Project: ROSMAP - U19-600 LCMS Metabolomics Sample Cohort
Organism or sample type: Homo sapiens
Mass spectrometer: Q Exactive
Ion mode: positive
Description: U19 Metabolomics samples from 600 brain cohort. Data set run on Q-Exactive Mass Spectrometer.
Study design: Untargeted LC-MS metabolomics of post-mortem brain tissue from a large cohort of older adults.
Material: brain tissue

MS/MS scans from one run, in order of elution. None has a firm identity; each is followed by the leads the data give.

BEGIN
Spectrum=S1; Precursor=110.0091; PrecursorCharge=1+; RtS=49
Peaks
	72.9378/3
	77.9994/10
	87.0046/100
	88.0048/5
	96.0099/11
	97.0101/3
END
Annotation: Likely magnesium adduct ion: MgC3H4NO2+. (p = 0.94)

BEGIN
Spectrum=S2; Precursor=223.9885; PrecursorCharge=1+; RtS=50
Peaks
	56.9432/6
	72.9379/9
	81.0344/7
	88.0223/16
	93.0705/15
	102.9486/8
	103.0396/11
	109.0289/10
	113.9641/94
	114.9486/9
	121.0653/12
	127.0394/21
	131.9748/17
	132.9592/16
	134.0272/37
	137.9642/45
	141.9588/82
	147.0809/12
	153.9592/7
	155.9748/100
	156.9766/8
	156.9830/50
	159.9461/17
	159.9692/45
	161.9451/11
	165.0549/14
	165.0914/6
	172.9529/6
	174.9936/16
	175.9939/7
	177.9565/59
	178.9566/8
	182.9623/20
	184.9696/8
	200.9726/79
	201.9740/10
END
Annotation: Likely inorganic or metal-containing ion. (p = 0.80)

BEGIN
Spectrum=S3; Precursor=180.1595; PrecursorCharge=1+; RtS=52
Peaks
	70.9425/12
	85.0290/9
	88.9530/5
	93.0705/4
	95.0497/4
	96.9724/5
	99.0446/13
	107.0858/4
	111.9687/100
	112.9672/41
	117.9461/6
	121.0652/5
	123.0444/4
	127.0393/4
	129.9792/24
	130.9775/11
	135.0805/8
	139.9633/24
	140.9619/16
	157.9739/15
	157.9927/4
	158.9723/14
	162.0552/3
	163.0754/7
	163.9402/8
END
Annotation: Likely inorganic or metal-containing ion. A better scan would help confirm this. (p = 0.78)

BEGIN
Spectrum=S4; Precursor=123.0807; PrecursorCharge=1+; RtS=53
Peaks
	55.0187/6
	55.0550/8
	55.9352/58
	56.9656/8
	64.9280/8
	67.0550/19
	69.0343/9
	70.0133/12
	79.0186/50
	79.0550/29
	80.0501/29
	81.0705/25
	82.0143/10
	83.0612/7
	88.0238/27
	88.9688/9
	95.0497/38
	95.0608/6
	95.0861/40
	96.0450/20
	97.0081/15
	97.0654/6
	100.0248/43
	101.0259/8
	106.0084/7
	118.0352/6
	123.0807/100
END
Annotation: C8H11O+; most likely C8H10O as [M+H]+. No structure assigned.

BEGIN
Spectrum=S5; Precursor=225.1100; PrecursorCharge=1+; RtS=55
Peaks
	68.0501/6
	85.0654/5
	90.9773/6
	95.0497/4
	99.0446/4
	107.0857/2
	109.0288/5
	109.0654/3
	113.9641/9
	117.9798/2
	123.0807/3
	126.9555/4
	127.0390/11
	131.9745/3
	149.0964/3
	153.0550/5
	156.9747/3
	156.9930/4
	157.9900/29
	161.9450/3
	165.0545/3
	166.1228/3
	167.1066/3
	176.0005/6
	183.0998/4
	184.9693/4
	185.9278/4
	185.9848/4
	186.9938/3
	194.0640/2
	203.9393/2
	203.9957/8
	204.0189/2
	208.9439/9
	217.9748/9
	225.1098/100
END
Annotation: Composition C10H18NaO4+; not identified further. This ion alone may not settle the call.

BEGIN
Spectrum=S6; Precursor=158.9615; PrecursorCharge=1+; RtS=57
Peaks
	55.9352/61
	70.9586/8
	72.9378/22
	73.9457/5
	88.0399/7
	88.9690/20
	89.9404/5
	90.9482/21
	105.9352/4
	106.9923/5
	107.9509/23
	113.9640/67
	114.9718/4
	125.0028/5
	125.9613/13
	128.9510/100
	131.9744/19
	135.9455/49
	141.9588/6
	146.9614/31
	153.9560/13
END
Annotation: Likely inorganic or metal-containing ion. (p = 0.80)

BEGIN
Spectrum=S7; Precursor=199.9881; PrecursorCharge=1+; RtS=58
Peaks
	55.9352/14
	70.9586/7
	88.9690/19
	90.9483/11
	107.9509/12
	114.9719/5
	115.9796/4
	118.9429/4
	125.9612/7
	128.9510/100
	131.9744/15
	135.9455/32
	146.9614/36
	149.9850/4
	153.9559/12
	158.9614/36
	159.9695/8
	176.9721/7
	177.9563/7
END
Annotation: Likely inorganic or metal-containing ion. (p = 0.80)

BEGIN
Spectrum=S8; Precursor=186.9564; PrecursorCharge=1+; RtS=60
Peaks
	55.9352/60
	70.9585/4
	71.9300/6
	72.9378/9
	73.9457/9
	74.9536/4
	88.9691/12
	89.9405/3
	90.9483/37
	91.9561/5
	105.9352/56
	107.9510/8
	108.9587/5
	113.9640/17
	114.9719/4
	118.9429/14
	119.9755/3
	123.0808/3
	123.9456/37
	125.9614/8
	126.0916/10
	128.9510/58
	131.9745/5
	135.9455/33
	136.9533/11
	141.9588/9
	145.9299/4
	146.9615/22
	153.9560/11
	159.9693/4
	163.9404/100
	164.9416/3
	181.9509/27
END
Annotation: Likely inorganic or metal-containing ion. (p = 0.80)

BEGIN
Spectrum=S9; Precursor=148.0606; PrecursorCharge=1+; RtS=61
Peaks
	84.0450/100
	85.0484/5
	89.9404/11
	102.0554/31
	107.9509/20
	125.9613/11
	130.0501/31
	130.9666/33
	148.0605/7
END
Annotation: Likely glutamic acid, NC(CCC(=O)O)C(=O)O (C5H9NO4, [M+H]+). Likely class: Carboxylic acids and derivatives. A better scan would help confirm this. (p = 0.88).
Annotated peaks: 148.0605 = precursor; 130.0501 = C5H8NO3+ (loss of H2O); 102.0554 = C4H8NO2+ (loss of CH2O2); 84.0450 = C4H6NO+ (loss of CH2O2 + H2O)
Possible structures for C5H9NO4 [M+H]+ (probability): 0.88 glutamic acid, NC(CCC(=O)O)C(=O)O; 0.12 other

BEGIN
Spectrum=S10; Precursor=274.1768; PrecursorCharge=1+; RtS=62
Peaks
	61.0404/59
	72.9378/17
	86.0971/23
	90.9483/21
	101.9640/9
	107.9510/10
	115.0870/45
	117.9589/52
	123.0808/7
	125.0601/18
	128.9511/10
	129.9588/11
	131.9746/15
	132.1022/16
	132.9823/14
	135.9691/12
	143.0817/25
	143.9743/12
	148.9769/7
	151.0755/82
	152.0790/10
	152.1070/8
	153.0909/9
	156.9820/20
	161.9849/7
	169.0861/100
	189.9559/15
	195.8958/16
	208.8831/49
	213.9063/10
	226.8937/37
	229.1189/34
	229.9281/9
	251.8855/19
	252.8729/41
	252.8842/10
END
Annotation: Neutral losses: C2H7N to 229.1189. Small ions: 152.1070 C9H14NO+, 143.0817 C6H11N2O2+, 132.1022 C6H14NO2+, 125.0601 C7H9O2+, 123.0808 C8H11O+, 115.0870 C5H11N2O+, 86.0971 C5H12N+. No formula scored well. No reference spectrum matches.

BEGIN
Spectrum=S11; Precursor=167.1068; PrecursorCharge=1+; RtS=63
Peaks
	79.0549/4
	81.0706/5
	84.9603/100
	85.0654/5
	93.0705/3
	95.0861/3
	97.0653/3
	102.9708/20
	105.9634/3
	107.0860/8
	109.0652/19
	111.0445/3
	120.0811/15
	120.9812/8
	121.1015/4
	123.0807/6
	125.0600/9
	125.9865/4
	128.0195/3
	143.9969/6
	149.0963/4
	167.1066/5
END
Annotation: Small ions: 125.0600 C7H9O2+, 123.0807 C8H11O+, 120.0811 C8H10N+, 109.0652 C7H9O+, 107.0860 C8H11+, 85.0654 C5H9O+. No formula scored well. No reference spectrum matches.

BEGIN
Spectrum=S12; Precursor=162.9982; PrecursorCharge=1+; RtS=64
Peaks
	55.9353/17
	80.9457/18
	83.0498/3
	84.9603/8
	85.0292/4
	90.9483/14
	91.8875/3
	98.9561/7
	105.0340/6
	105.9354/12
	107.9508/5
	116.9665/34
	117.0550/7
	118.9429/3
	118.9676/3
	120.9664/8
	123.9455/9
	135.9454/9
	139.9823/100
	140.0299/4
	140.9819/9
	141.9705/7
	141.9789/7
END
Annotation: Likely inorganic or metal-containing ion. (p = 0.80)

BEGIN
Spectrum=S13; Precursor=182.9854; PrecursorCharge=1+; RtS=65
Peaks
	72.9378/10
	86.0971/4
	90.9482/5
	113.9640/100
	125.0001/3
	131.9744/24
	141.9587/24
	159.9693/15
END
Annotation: Likely inorganic or metal-containing ion. (p = 0.80)

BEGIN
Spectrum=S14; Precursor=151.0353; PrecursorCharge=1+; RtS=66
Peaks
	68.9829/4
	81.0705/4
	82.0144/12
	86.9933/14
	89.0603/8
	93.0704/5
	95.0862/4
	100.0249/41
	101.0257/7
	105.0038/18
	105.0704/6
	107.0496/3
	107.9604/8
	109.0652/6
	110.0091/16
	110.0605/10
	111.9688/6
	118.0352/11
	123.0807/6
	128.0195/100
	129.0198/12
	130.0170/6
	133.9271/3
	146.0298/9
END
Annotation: Likely magnesium adduct ion: MgC5H7N2O2+. (p = 0.79)

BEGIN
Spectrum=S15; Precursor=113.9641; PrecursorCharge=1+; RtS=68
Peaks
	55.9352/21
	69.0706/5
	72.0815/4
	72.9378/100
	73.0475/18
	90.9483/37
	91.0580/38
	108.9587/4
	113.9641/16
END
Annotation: Likely iron adduct ion: FeC2H4NO+. (p = 0.97)

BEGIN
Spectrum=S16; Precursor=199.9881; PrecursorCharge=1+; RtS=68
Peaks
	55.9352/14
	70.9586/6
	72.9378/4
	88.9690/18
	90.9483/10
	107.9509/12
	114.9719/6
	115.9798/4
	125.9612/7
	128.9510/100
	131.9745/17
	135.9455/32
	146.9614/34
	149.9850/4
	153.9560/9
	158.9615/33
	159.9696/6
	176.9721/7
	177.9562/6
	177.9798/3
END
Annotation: Likely inorganic or metal-containing ion. (p = 0.80)
